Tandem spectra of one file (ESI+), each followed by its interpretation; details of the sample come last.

{"title": 1, "precMz": 583.3244, "peak_mz": [155.012, 341.302, 98.988, 317.059, 184.080, 95.090, 342.303, 144.066, 109.030, 243.027], "height": [100.0, 30.1, 16.5, 9.4, 8.7, 7.4, 5.8, 4.9, 4.8, 4.6], "ion": ["", "", "", "", "", "", "", "", "C6H5O2+", "C6H12O8P+"]}
ID: Likely the lipid LPI 18:0 (C27H53O12P, [M+H-H2O]+). Retention 6.6 min.

{"title": 2, "precMz": 556.3276, "peak_mz": [475.336, 184.077, 457.322, 476.336, 248.089, 520.304, 475.293, 458.339, 502.297, 458.311], "height": [100.0, 33.6, 28.5, 22.7, 16.5, 14.9, 14.4, 14.0, 13.2, 10.6], "ion": ["", "C12H10NO+", "", "C28H46NO5+ loss of CH4O2S", "", "", "", "", "", ""]}
ID: Best ion formula, uncertain: C29H50NO7S+. Class: Steroids and steroid derivatives. This scan alone may not settle the call. Retention 4.8 min.

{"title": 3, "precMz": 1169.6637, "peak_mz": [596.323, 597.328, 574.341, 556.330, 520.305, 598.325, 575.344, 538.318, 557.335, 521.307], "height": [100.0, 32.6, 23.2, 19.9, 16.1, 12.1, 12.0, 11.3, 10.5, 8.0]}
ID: Best ion formula, uncertain: C58H102N2NaO16S2+. Another ion of the same compound would help confirm this. Some main peaks are unassigned, so the spectrum may be mixed. Retention 4.5 min.

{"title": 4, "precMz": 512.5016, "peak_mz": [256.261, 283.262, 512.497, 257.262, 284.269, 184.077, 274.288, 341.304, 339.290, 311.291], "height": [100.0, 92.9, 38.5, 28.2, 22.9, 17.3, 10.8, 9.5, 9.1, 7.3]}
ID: Ion formula C32H66NO3+; adduct and structure open. This scan alone may not settle the call. Retention 7.5 min.

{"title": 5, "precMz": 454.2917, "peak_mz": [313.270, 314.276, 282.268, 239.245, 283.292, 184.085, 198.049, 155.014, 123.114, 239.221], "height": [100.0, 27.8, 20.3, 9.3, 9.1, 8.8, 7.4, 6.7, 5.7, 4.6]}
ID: Ion formula C21H45NO7P+; adduct and structure open. This scan alone may not settle the call. Retention 5.9 min.

{"title": 6, "precMz": 590.3350, "peak_mz": [518.293, 251.179, 126.025, 253.195, 271.204, 264.089, 500.281, 536.302, 319.240, 375.266], "height": [100.0, 84.6, 72.5, 60.0, 50.4, 37.5, 37.3, 34.6, 34.3, 31.3], "ion": ["C29H44NO5S+ loss of H8O4", "C19H23+", "", "C19H25+", "C19H27O+", "", "", "", "C24H31+", "C27H35O+"]}
ID: Best ion formula, uncertain: C29H52NO9S+. Another ion of the same compound would help confirm this. Retention 4.1 min.

{"title": 7, "precMz": 866.6008, "peak_mz": [389.266, 371.256, 353.247, 447.268, 390.268, 359.255, 372.258, 341.246, 442.315, 354.247], "height": [100.0, 75.6, 46.6, 34.0, 24.1, 21.8, 21.4, 18.3, 17.6, 9.9], "ion": ["C24H37O4+", "C24H35O3+", "C24H33O2+", "C33H35O+", "", "", "", "C23H33O2+", "", ""]}
ID: Best ion formula, uncertain: C48H84NO12+. Another ion of the same compound would help confirm this. Retention 3.7 min.

{"title": 8, "precMz": 517.3210, "peak_mz": [463.288, 365.320, 383.332, 464.295, 213.167, 365.285, 255.210, 227.178, 159.117, 145.104], "height": [100.0, 35.5, 35.5, 30.2, 26.7, 24.6, 23.3, 21.4, 20.6, 18.3], "ion": ["C27H43O4S+ loss of 3 H2O", "", "C24H47OS+ loss of C3H2O6", "", "C13H25S+", "", "C19H27+", "C17H23+", "C12H15+", "C8H17S+"]}
ID: Likely formula C27H48O7S ([M+H]+, ion C27H49O7S+). Class: Steroids and steroid derivatives. Retention 5.4 min.
Ranked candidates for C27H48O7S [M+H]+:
- 0.13 CC(CCCC(C)C1CCC2C3C(O)CC4CC(O)CCC4(C)C3CC(O)C12C)COS(=O)(=O)O (in silico)
- 0.87 other

{"title": 9, "precMz": 540.3323, "peak_mz": [184.074, 341.310, 104.111, 102.058, 125.001, 185.072, 342.308, 368.323, 124.979, 341.246], "height": [100.0, 34.2, 30.2, 22.1, 10.4, 8.7, 8.7, 6.3, 5.4, 5.3], "ion": ["C5H15NO4P+", "", "", "", "C2H6O4P+", "", "", "", "", ""]}
ID: Likely formula C25H50NO9P ([M+H]+, ion C25H51NO9P+). Retention 6.6 min.

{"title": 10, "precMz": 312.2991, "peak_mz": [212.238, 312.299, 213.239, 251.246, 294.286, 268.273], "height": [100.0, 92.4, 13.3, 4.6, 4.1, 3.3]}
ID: Tentative formulas, best first: C18H38N3O+ (score 0.82, explains 67%). Top candidate: [M+H]+ of C18H37N3O. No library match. Retention 5.5 min.

{"title": 11, "precMz": 504.3417, "peak_mz": [445.267, 104.110, 446.274, 184.072, 146.982, 459.246, 125.006, 339.271, 445.188, 365.301], "height": [100.0, 23.7, 23.3, 18.6, 14.9, 6.9, 6.7, 5.8, 5.5, 5.4], "ion": ["C21H43NaO6P+ loss of C3H9N", "", "", "", "C2H5NaO4P+", "", "", "", "", ""]}
ID: Tentatively the lipid LPC O-16:0 (C24H52NO6P, [M+Na]+). Retention 6.1 min.

{"title": 12, "precMz": 830.5529, "peak_mz": [647.483, 184.073, 648.490, 771.481, 772.494, 830.550, 648.403, 649.481, 773.512, 459.238], "height": [100.0, 99.6, 47.1, 37.3, 26.8, 16.6, 8.0, 7.8, 6.8, 5.0], "ion": ["", "", "", "C39H73NaO11P+ loss of C3H9N", "", "C42H82NNaO11P+ precursor", "", "", "", "C19H40O10P+"]}
ID: Best ion formula, uncertain: C42H82NNaO11P+. Retention 6.8 min.

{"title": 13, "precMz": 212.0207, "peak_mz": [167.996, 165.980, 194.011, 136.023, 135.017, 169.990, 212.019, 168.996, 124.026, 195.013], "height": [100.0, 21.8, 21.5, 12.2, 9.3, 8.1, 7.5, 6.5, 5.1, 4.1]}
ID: Best ion formula, uncertain: C9H10NOS2+. This scan alone may not settle the call. Some main peaks are unassigned, so the spectrum may be mixed. Retention 4.1 min.

{"title": 14, "precMz": 858.5862, "peak_mz": [184.075, 675.514, 799.503, 858.587, 676.516, 800.514, 799.420, 801.514, 677.496, 155.009], "height": [100.0, 46.8, 28.4, 24.9, 18.7, 17.8, 6.8, 6.2, 6.1, 5.8], "ion": ["", "C41H72O5P+ loss of C5H13NO6", "", "C46H85NO11P+ precursor", "", "C42H75NO11P+ loss of C4H10", "", "", "", ""]}
ID: Best ion formula, uncertain: C46H85NO11P+. This scan alone may not settle the call. Retention 7.3 min.

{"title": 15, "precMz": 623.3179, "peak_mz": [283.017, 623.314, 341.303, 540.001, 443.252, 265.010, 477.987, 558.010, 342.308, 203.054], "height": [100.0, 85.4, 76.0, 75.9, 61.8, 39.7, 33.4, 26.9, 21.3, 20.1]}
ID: Best ion formula, uncertain: C27H53NaO12P+. This scan alone may not settle the call. Retention 6.6 min.

{"title": 16, "precMz": 504.3425, "peak_mz": [445.270, 104.111, 446.265, 459.247, 184.078, 146.984, 445.185, 339.291, 443.260, 504.340], "height": [100.0, 30.1, 19.9, 11.8, 8.8, 8.1, 7.6, 7.6, 5.7, 4.4], "ion": ["C21H43NaO6P+ loss of C3H9N", "", "C20H42NNaO6P+ loss of C4H10", "", "", "", "", "C21H39O3+ loss of C3H13NNaO3P", "", "C24H52NNaO6P+ precursor"]}
ID: Tentatively the lipid LPC O-16:0 (C24H52NO6P, [M+Na]+). Retention 6.1 min.

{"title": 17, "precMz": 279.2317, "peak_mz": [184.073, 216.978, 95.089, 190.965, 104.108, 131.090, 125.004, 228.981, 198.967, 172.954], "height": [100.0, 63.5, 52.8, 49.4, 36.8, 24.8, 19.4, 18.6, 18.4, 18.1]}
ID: Fragments with one fitting formula: 104.108 C5H14NO+. Often a marker: 104.108 (choline); isomers are possible. No formula scored well. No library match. Retention 6.0 min.

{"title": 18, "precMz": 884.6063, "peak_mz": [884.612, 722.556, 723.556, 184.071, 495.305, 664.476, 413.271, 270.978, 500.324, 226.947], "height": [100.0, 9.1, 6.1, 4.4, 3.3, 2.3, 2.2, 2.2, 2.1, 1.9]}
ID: Neutral losses: C6H10O5 to 722.556. No formula scored well. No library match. Retention 8.2 min.

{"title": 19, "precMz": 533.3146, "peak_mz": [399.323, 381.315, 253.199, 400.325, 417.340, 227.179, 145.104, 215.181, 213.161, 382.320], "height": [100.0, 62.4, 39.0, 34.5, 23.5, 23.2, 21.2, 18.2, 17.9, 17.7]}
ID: Ion formula C27H49O8S+; adduct and structure open. Retention 4.8 min.

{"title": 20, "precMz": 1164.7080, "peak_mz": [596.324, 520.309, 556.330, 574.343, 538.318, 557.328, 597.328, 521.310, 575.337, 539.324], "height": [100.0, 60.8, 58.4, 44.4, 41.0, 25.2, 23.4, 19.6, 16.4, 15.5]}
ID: Ion formula C58H106N3O16S2+; adduct and structure open. Another ion of the same compound would help confirm this. Some main peaks are unassigned, so the spectrum may be mixed. Retention 4.6 min.

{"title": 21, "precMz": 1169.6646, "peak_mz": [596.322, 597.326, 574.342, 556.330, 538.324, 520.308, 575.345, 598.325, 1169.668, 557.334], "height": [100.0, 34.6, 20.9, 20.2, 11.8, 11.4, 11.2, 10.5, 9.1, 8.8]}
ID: Best ion formula, uncertain: C58H102N2NaO16S2+. Another ion of the same compound would help confirm this. Some main peaks are unassigned, so the spectrum may be mixed. Retention 4.5 min.

{"title": 22, "precMz": 540.3281, "peak_mz": [184.074, 102.058, 341.299, 104.111, 125.004, 342.313, 185.080, 104.078, 538.367, 167.978], "height": [100.0, 25.2, 17.4, 12.7, 9.3, 7.2, 6.3, 3.7, 3.3, 2.3], "ion": ["C5H15NO4P+", "", "", "", "", "", "", "", "", ""]}
ID: Likely formula C25H50NO9P ([M+H]+, ion C25H51NO9P+). Class: Glycerophospholipids. Retention 6.6 min.

{"title": 23, "precMz": 542.3209, "peak_mz": [184.073, 483.245, 104.111, 337.278, 146.984, 484.237, 485.246, 338.279, 542.313, 457.240], "height": [100.0, 51.4, 28.2, 19.0, 12.8, 12.2, 6.9, 5.3, 4.7, 4.2], "ion": ["", "C23H41NaO7P+ loss of C3H9N", "", "", "C4H4O4P+", "", "", "", "", ""]}
ID: Best ion formula, uncertain: C26H50NNaO7P+. Class: Glycerophospholipids. Retention 5.8 min.

{"title": 24, "precMz": 856.5728, "peak_mz": [184.073, 673.510, 797.492, 856.567, 798.487, 674.504, 185.073, 799.471, 674.465, 675.496], "height": [100.0, 29.5, 17.3, 14.1, 14.1, 13.6, 12.9, 9.4, 8.4, 7.6], "ion": ["", "", "C41H75NaO11P+ loss of C3H9N", "C44H84NNaO11P+ precursor", "C40H74NNaO11P+ loss of C4H10", "", "", "", "", ""]}
ID: Best ion formula, uncertain: C44H84NNaO11P+. Retention 6.9 min.

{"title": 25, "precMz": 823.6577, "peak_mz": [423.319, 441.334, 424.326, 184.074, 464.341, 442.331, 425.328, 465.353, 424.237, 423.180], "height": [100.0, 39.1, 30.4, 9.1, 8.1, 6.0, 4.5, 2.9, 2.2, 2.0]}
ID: Ion formula C54H88NaO4+; adduct and structure open. Retention 8.0 min.

{"title": 26, "precMz": 574.3416, "peak_mz": [504.310, 253.194, 502.297, 520.307, 126.024, 379.298, 505.306, 148.005, 524.286, 503.300], "height": [100.0, 64.2, 56.0, 49.9, 40.9, 32.4, 27.8, 25.4, 23.0, 21.9], "ion": ["", "C19H25+", "C29H44NO4S+ loss of H8O4", "", "", "C27H39O+ loss of C2H13NO7S", "", "C4H6NO3S+", "", ""]}
ID: Likely CC(CCC(O)C(C)C(=O)NCCS(=O)(=O)O)C1CCC2C3C(O)CC4CC(O)CCC4(C)C3CC(O)C12C or a close isomer (C29H51NO8S, [M+H]+). Class: Steroids and steroid derivatives. This scan alone may not settle the call. Retention 4.9 min.
Ranked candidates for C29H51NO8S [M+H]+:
- 0.27 CC(CCC(O)C(C)C(=O)NCCS(=O)(=O)O)C1CCC2C3C(O)CC4CC(O)CCC4(C)C3CC(O)C12C
- 0.73 other

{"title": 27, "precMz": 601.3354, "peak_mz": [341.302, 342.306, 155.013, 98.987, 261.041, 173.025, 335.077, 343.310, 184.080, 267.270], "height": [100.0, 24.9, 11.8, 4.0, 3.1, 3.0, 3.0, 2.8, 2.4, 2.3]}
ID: Ion formula C27H54O12P+; adduct and structure open. Retention 6.6 min.

{"title": 28, "precMz": 538.3461, "peak_mz": [184.074, 457.330, 104.110, 520.348, 125.004, 185.074, 381.283, 439.322, 258.093, 441.327], "height": [100.0, 21.4, 14.1, 7.0, 7.0, 6.5, 5.0, 4.4, 4.4, 4.0], "ion": ["C5H15NO4P+", "C22H50O7P+ loss of C4H3NO", "", "", "", "", "", "", "", ""]}
ID: Likely formula C26H52NO8P ([M+H]+, ion C26H53NO8P+). Class: Glycerophospholipids. Retention 5.3 min.

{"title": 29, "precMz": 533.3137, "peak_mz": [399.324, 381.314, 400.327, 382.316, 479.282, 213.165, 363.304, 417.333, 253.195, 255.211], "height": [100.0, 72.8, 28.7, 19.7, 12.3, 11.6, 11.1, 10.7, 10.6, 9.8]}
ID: Ion formula C27H49O8S+; adduct and structure open. Some main peaks are unassigned, so the spectrum may be mixed. Retention 4.8 min.

{"title": 30, "precMz": 591.3677, "peak_mz": [520.308, 253.196, 502.297, 521.310, 126.026, 503.304, 321.257, 236.060, 281.224, 377.283], "height": [100.0, 60.7, 50.5, 37.7, 34.2, 21.0, 20.2, 19.2, 16.9, 16.3], "ion": ["C29H46NO5S+ loss of H9NO3", "C19H25+", "", "", "", "C26H47O7S+ loss of C3H8N2O", "", "C8H14NO5S+", "C16H29N2O2+", ""]}
ID: Tentatively CC(CCC(O)C(C)C(=O)NCCS(=O)(=O)O)C1CCC2C3C(O)CC4CC(O)CCC4(C)C3CC(O)C12C (C29H51NO8S, [M+NH4]+). Class: Steroids and steroid derivatives. Retention 4.5 min.
Ranked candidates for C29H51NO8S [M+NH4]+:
- 0.58 CC(CCC(O)C(C)C(=O)NCCS(=O)(=O)O)C1CCC2C3C(O)CC4CC(O)CCC4(C)C3CC(O)C12C
- 0.42 other

{"title": 31, "precMz": 546.3529, "peak_mz": [146.983, 341.303, 487.279, 342.307, 184.074, 488.281, 546.346, 164.996, 104.109, 267.266], "height": [100.0, 74.1, 40.7, 17.6, 17.3, 9.6, 8.5, 7.9, 7.4, 7.4], "ion": ["", "C21H41O3+", "C23H45NaO7P+ loss of C3H9N", "", "", "", "", "", "C5H14NO+", ""]}
ID: Likely the lipid LPC 18:0 (C26H54NO7P, [M+Na]+). Retention 6.3 min.

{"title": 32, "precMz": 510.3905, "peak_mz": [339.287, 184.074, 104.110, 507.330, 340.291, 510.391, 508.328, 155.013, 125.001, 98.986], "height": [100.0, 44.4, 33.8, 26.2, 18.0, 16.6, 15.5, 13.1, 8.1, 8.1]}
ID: Ion formula C26H57NO6P+; adduct and structure open. This scan alone may not settle the call. Retention 6.6 min.

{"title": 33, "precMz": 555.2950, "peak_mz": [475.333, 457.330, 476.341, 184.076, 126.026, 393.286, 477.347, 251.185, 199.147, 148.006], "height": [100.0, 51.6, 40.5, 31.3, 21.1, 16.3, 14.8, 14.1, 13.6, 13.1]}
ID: Neutral losses: HPO3 to 475.333. No formula scored well. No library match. Retention 4.2 min.

{"title": 34, "precMz": 580.3259, "peak_mz": [148.007, 544.308, 526.298, 524.280, 545.297, 578.256, 173.985, 184.075, 542.295, 562.305], "height": [100.0, 79.8, 49.5, 24.6, 21.9, 15.4, 15.1, 15.0, 14.9, 14.7], "ion": ["C4H6NO3S+", "", "", "", "", "", "C5H4NO4S+", "", "", ""]}
ID: Best ion formula, uncertain: C29H51NNaO7S+. Class: Steroids and steroid derivatives. Retention 5.0 min.
Ranked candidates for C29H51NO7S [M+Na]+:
- 0.07 CC(CCC(O)C(C)C(=O)NCCS(=O)(=O)O)C1CCC2C3C(O)CC4CC(O)CCC4(C)C3CCC12C (in silico)
- 0.04 CC(CCCC(C)C1CCC2C3C(O)CC4CC(O)CCC4(C)C3CC(O)C12C)C(=O)NCCS(=O)(=O)O
- 0.03 CC(CCC(O)C(C)C(=O)NCCS(=O)(=O)O)C1CCC2C3CCC4CC(O)CCC4(C)C3CC(O)C12C (in silico)
- 0.86 other

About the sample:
Source given for the study: animalia
MS platform: maXis
Preparation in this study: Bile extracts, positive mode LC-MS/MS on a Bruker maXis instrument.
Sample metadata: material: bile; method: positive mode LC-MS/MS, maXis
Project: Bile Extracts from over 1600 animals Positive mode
Tags: Bile Acids, Animals, Bile Salts
MassIVE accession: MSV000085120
